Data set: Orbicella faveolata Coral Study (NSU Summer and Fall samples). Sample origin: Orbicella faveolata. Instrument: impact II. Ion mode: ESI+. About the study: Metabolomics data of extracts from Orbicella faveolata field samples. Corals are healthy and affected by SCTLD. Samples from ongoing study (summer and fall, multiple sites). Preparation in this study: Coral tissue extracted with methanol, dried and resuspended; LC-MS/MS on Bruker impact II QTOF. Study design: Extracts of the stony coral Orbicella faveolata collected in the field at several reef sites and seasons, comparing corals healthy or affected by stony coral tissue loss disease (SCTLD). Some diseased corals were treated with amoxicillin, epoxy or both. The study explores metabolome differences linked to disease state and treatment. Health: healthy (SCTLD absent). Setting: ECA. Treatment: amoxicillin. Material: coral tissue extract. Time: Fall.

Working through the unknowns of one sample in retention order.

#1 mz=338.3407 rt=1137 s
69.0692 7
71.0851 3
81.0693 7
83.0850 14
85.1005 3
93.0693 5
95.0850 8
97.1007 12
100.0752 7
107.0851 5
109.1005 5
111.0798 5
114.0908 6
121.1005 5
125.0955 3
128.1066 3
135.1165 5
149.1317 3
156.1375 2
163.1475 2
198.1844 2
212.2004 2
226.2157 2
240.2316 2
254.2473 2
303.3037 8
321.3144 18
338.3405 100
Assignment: C22H44NO+; most likely C22H43NO as [M+H]+. No structure assigned. Likely class: Fatty Acyls. Confidence 0.95.
Peaks:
m/z 338.3405 C22H44NO+ (precursor)
m/z 321.3144 C22H41O+
m/z 303.3037 C22H39+
m/z 254.2473 C16H32NO+
m/z 240.2316 C15H30NO+
m/z 226.2157 C14H28NO+
m/z 212.2004 C13H26NO+
m/z 198.1844 C12H24NO+
m/z 163.1475 C12H19+
m/z 156.1375 C9H18NO+
m/z 149.1317 C11H17+
m/z 135.1165 C10H15+
m/z 128.1066 C7H14NO+
m/z 125.0955 C8H13O+
m/z 121.1005 C9H13+
m/z 114.0908 C6H12NO+
m/z 111.0798 C7H11O+
m/z 109.1005 C8H13+
m/z 107.0851 C8H11+
m/z 100.0752 C5H10NO+
m/z 97.1007 C7H13+
m/z 95.0850 C7H11+
m/z 93.0693 C7H9+
m/z 85.1005 C6H13+
m/z 83.0850 C6H11+
m/z 81.0693 C6H9+
m/z 71.0851 C5H11+
m/z 69.0692 C5H9+

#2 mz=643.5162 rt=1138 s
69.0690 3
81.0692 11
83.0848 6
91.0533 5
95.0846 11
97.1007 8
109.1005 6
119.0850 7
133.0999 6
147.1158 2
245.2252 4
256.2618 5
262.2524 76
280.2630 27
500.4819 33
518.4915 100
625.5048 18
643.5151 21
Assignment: C36H72N2O5P+; most likely C36H71N2O5P as [M+H]+. No structure assigned. Confidence 0.73.
Ranked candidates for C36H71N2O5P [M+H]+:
CCCCCCCCCC=CCCC=CC(O)C(COP(=O)(O)CCN)NC(=O)CCCCCCCCCCCCCCC 0.57
other 0.43
Peaks:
m/z 643.5151 C36H72N2O5P+ (precursor)
m/z 625.5048 C36H70N2O4P+
m/z 518.4915 C34H64NO2+
m/z 500.4819 C34H62NO+
m/z 280.2630 C18H34NO+
m/z 262.2524 C18H32N+
m/z 256.2618 C16H34NO+
m/z 133.0999 C10H13+
m/z 119.0850 C9H11+
m/z 109.1005 C8H13+
m/z 97.1007 C7H13+
m/z 95.0846 C7H11+
m/z 91.0533 C7H7+
m/z 83.0848 C6H11+
m/z 81.0692 C6H9+

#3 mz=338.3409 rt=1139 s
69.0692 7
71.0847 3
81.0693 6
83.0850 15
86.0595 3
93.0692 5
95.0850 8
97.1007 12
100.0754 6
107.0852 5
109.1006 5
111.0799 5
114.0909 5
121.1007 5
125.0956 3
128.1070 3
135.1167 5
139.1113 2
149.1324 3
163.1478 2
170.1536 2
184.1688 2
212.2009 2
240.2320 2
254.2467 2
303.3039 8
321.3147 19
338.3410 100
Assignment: C22H44NO+; most likely C22H43NO as [M+H]+. No structure assigned. Confidence 0.95.
Peaks:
m/z 338.3410 C22H44NO+ (precursor)
m/z 321.3147 C22H41O+
m/z 303.3039 C22H39+
m/z 254.2467 C16H32NO+
m/z 240.2320 C15H30NO+
m/z 212.2009 C13H26NO+
m/z 184.1688 C11H22NO+
m/z 170.1536 C10H20NO+
m/z 163.1478 C12H19+
m/z 149.1324 C11H17+
m/z 139.1113 C9H15O+
m/z 135.1167 C10H15+
m/z 128.1070 C7H14NO+
m/z 125.0956 C8H13O+
m/z 121.1007 C9H13+
m/z 114.0909 C6H12NO+
m/z 111.0799 C7H11O+
m/z 109.1006 C8H13+
m/z 107.0852 C8H11+
m/z 100.0754 C5H10NO+
m/z 97.1007 C7H13+
m/z 95.0850 C7H11+
m/z 93.0692 C7H9+
m/z 86.0595 C4H8NO+
m/z 83.0850 C6H11+
m/z 81.0693 C6H9+
m/z 71.0847 C5H11+
m/z 69.0692 C5H9+

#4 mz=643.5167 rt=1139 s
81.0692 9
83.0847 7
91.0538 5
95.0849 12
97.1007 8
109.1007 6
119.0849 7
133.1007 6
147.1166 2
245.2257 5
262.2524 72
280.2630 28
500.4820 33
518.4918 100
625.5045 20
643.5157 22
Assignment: C36H72N2O5P+; most likely C36H71N2O5P as [M+H]+. No structure assigned. Confidence 0.73.
Ranked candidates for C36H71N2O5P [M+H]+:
CCCCCCCCCC=CCCC=CC(O)C(COP(=O)(O)CCN)NC(=O)CCCCCCCCCCCCCCC 0.57
other 0.43
Peaks:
m/z 643.5157 C36H72N2O5P+ (precursor)
m/z 625.5045 C36H70N2O4P+
m/z 518.4918 C34H64NO2+
m/z 500.4820 C34H62NO+
m/z 280.2630 C18H34NO+
m/z 262.2524 C18H32N+
m/z 245.2257 C18H29+
m/z 133.1007 C10H13+
m/z 119.0849 C9H11+
m/z 109.1007 C8H13+
m/z 97.1007 C7H13+
m/z 95.0849 C7H11+
m/z 91.0538 C7H7+
m/z 83.0847 C6H11+
m/z 81.0692 C6H9+

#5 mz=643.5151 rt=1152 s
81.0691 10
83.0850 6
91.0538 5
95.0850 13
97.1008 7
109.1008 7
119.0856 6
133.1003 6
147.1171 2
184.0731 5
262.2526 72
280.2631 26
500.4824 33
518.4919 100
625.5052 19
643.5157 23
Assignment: C36H72N2O5P+; most likely C36H71N2O5P as [M+H]+. No structure assigned. Confidence 0.73.
Ranked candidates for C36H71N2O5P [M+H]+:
CCCCCCCCCC=CCCC=CC(O)C(COP(=O)(O)CCN)NC(=O)CCCCCCCCCCCCCCC 0.57
other 0.43
Peaks:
m/z 643.5157 C36H72N2O5P+ (precursor)
m/z 625.5052 C36H70N2O4P+
m/z 518.4919 C34H64NO2+
m/z 500.4824 C34H62NO+
m/z 280.2631 C18H34NO+
m/z 262.2526 C18H32N+
m/z 133.1003 C10H13+
m/z 119.0856 C9H11+
m/z 109.1008 C8H13+
m/z 97.1008 C7H13+
m/z 95.0850 C7H11+
m/z 91.0538 C7H7+
m/z 83.0850 C6H11+
m/z 81.0691 C6H9+

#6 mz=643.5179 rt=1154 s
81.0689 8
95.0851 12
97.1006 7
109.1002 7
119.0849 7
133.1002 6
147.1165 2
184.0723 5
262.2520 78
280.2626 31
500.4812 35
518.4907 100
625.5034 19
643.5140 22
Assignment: C36H72N2O5P+; most likely C36H71N2O5P as [M+H]+. No structure assigned. Confidence 0.73.
Ranked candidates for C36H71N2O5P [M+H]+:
CCCCCCCCCC=CCCC=CC(O)C(COP(=O)(O)CCN)NC(=O)CCCCCCCCCCCCCCC 0.57
other 0.43
Peaks:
m/z 643.5140 C36H72N2O5P+ (precursor)
m/z 625.5034 C36H70N2O4P+
m/z 518.4907 C34H64NO2+
m/z 500.4812 C34H62NO+
m/z 280.2626 C18H34NO+
m/z 262.2520 C18H32N+
m/z 133.1002 C10H13+
m/z 119.0849 C9H11+
m/z 109.1002 C8H13+
m/z 97.1006 C7H13+
m/z 95.0851 C7H11+
m/z 81.0689 C6H9+

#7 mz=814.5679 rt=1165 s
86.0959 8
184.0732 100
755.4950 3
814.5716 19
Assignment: Tentative composition C46H82NNaO7P+. This scan alone may not settle the call. Confidence 0.77.
Peaks:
m/z 814.5716 C46H82NNaO7P+ (precursor)
m/z 86.0959 C5H12N+

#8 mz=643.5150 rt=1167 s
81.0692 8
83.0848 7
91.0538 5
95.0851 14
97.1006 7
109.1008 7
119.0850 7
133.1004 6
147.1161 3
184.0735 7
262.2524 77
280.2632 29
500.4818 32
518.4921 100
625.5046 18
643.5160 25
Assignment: C36H72N2O5P+; most likely C36H71N2O5P as [M+H]+. No structure assigned. Confidence 0.73.
Ranked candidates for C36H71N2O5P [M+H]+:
CCCCCCCCCC=CCCC=CC(O)C(COP(=O)(O)CCN)NC(=O)CCCCCCCCCCCCCCC 0.57
other 0.43
Peaks:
m/z 643.5160 C36H72N2O5P+ (precursor)
m/z 625.5046 C36H70N2O4P+
m/z 518.4921 C34H64NO2+
m/z 500.4818 C34H62NO+
m/z 280.2632 C18H34NO+
m/z 262.2524 C18H32N+
m/z 133.1004 C10H13+
m/z 119.0850 C9H11+
m/z 109.1008 C8H13+
m/z 97.1006 C7H13+
m/z 95.0851 C7H11+
m/z 91.0538 C7H7+
m/z 83.0848 C6H11+
m/z 81.0692 C6H9+

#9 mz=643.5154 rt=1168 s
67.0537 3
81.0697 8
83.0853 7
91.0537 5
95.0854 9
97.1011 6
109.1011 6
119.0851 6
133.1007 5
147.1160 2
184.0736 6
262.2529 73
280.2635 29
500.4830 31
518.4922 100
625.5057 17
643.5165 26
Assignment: C36H72N2O5P+; most likely C36H71N2O5P as [M+H]+. No structure assigned. Confidence 0.73.
Ranked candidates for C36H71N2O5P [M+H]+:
CCCCCCCCCC=CCCC=CC(O)C(COP(=O)(O)CCN)NC(=O)CCCCCCCCCCCCCCC 0.57
other 0.43
Peaks:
m/z 643.5165 C36H72N2O5P+ (precursor)
m/z 625.5057 C36H70N2O4P+
m/z 518.4922 C34H64NO2+
m/z 500.4830 C34H62NO+
m/z 280.2635 C18H34NO+
m/z 262.2529 C18H32N+
m/z 133.1007 C10H13+
m/z 119.0851 C9H11+
m/z 109.1011 C8H13+
m/z 97.1011 C7H13+
m/z 95.0854 C7H11+
m/z 91.0537 C7H7+
m/z 83.0853 C6H11+
m/z 81.0697 C6H9+

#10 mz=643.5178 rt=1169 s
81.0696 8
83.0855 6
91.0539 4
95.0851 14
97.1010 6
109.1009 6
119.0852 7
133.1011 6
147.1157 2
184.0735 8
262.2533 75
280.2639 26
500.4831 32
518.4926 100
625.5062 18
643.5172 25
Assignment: C36H72N2O5P+; most likely C36H71N2O5P as [M+H]+. No structure assigned. Confidence 0.73.
Ranked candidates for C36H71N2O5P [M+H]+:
CCCCCCCCCC=CCCC=CC(O)C(COP(=O)(O)CCN)NC(=O)CCCCCCCCCCCCCCC 0.57
other 0.43
Peaks:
m/z 643.5172 C36H72N2O5P+ (precursor)
m/z 625.5062 C36H70N2O4P+
m/z 518.4926 C34H64NO2+
m/z 500.4831 C34H62NO+
m/z 280.2639 C18H34NO+
m/z 262.2533 C18H32N+
m/z 133.1011 C10H13+
m/z 119.0852 C9H11+
m/z 109.1009 C8H13+
m/z 97.1010 C7H13+
m/z 95.0851 C7H11+
m/z 91.0539 C7H7+
m/z 83.0855 C6H11+
m/z 81.0696 C6H9+

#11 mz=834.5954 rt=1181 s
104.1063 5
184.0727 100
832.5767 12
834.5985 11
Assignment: C48H85NO8P+; most likely C48H84NO8P as [M+H]+. No structure assigned. Confidence 0.82.
Peaks:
m/z 834.5985 C48H85NO8P+ (precursor)
m/z 104.1063 C5H14NO+

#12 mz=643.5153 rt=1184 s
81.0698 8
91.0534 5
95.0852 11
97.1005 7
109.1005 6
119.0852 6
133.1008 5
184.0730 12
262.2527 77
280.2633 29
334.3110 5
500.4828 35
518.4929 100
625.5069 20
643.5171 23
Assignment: C36H72N2O5P+; most likely C36H71N2O5P as [M+H]+. No structure assigned. Confidence 0.73.
Ranked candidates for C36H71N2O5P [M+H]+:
CCCCCCCCCC=CCCC=CC(O)C(COP(=O)(O)CCN)NC(=O)CCCCCCCCCCCCCCC 0.57
other 0.43
Peaks:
m/z 643.5171 C36H72N2O5P+ (precursor)
m/z 625.5069 C36H70N2O4P+
m/z 518.4929 C34H64NO2+
m/z 500.4828 C34H62NO+
m/z 334.3110 C22H40NO+
m/z 280.2633 C18H34NO+
m/z 262.2527 C18H32N+
m/z 133.1008 C10H13+
m/z 119.0852 C9H11+
m/z 109.1005 C8H13+
m/z 97.1005 C7H13+
m/z 95.0852 C7H11+
m/z 91.0534 C7H7+
m/z 81.0698 C6H9+

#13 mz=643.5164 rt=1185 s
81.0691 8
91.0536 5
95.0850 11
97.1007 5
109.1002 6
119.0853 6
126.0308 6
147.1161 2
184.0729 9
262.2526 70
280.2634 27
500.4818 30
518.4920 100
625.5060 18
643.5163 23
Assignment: C36H72N2O5P+; most likely C36H71N2O5P as [M+H]+. No structure assigned. Confidence 0.73.
Ranked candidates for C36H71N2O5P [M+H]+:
CCCCCCCCCC=CCCC=CC(O)C(COP(=O)(O)CCN)NC(=O)CCCCCCCCCCCCCCC 0.57
other 0.43
Peaks:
m/z 643.5163 C36H72N2O5P+ (precursor)
m/z 625.5060 C36H70N2O4P+
m/z 518.4920 C34H64NO2+
m/z 500.4818 C34H62NO+
m/z 280.2634 C18H34NO+
m/z 262.2526 C18H32N+
m/z 126.0308 C2H9NO3P+
m/z 119.0853 C9H11+
m/z 109.1002 C8H13+
m/z 97.1007 C7H13+
m/z 95.0850 C7H11+
m/z 91.0536 C7H7+
m/z 81.0691 C6H9+

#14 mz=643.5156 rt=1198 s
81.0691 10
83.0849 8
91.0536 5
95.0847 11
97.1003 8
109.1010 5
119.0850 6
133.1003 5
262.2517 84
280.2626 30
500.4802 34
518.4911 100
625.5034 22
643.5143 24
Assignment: C36H72N2O5P+; most likely C36H71N2O5P as [M+H]+. No structure assigned. Confidence 0.73.
Ranked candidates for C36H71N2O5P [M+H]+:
CCCCCCCCCC=CCCC=CC(O)C(COP(=O)(O)CCN)NC(=O)CCCCCCCCCCCCCCC 0.57
other 0.43
Peaks:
m/z 643.5143 C36H72N2O5P+ (precursor)
m/z 625.5034 C36H70N2O4P+
m/z 518.4911 C34H64NO2+
m/z 500.4802 C34H62NO+
m/z 280.2626 C18H34NO+
m/z 262.2517 C18H32N+
m/z 133.1003 C10H13+
m/z 119.0850 C9H11+
m/z 109.1010 C8H13+
m/z 97.1003 C7H13+
m/z 95.0847 C7H11+
m/z 91.0536 C7H7+
m/z 83.0849 C6H11+
m/z 81.0691 C6H9+

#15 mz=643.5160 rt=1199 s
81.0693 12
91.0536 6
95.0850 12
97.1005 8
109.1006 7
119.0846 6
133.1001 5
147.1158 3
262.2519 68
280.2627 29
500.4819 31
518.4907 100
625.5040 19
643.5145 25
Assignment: C36H72N2O5P+; most likely C36H71N2O5P as [M+H]+. No structure assigned. Confidence 0.73.
Ranked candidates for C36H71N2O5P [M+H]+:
CCCCCCCCCC=CCCC=CC(O)C(COP(=O)(O)CCN)NC(=O)CCCCCCCCCCCCCCC 0.57
other 0.43
Peaks:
m/z 643.5145 C36H72N2O5P+ (precursor)
m/z 625.5040 C36H70N2O4P+
m/z 518.4907 C34H64NO2+
m/z 500.4819 C34H62NO+
m/z 280.2627 C18H34NO+
m/z 262.2519 C18H32N+
m/z 133.1001 C10H13+
m/z 119.0846 C9H11+
m/z 109.1006 C8H13+
m/z 97.1005 C7H13+
m/z 95.0850 C7H11+
m/z 91.0536 C7H7+
m/z 81.0693 C6H9+

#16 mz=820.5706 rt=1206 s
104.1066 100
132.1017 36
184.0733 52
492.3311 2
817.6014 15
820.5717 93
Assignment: Small ions: 132.1017 C6H14NO2+, 104.1066 C5H14NO+.

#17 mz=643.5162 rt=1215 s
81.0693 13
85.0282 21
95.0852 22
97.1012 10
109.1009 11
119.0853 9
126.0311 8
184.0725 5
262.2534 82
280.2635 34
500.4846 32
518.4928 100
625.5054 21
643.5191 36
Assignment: C36H72N2O5P+; most likely C36H71N2O5P as [M+H]+. No structure assigned. Confidence 0.72.
Ranked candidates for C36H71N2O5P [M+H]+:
CCCCCCCCCC=CCCC=CC(O)C(COP(=O)(O)CCN)NC(=O)CCCCCCCCCCCCCCC 0.57
other 0.43
Peaks:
m/z 643.5191 C36H72N2O5P+ (precursor)
m/z 625.5054 C36H70N2O4P+
m/z 518.4928 C34H64NO2+
m/z 280.2635 C18H34NO+
m/z 262.2534 C18H32N+
m/z 126.0311 C2H9NO3P+
m/z 119.0853 C9H11+
m/z 109.1009 C8H13+
m/z 97.1012 C7H13+
m/z 95.0852 C7H11+
m/z 85.0282 C4H5O2+
m/z 81.0693 C6H9+

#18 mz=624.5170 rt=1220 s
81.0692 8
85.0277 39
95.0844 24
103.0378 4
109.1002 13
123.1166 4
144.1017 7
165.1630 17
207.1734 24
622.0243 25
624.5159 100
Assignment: Small ions: 165.1630 C12H21+, 144.1017 C7H14NO2+, 123.1166 C9H15+, 109.1002 C8H13+, 103.0378 C4H7O3+, 95.0844 C7H11+, 85.0277 C4H5O2+, 81.0692 C6H9+.

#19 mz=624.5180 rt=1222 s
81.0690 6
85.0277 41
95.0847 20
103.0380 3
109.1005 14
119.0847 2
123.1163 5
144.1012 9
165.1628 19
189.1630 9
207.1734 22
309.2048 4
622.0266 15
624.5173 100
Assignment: Tentative formulas, best first: C37H70NO6+ (score 0.68, explains 91%). Under C37H70NO6+: main product ions: 309.2048 C18H29O4+, 207.1734 C14H23O+, 189.1630 C14H21+, 165.1628 C12H21+, 123.1163 C9H15+, 119.0847 C9H11+, 109.1005 C8H13+, 103.0380 C4H7O3+, 95.0847 C7H11+, 85.0277 C4H5O2+, 81.0690 C6H9+.
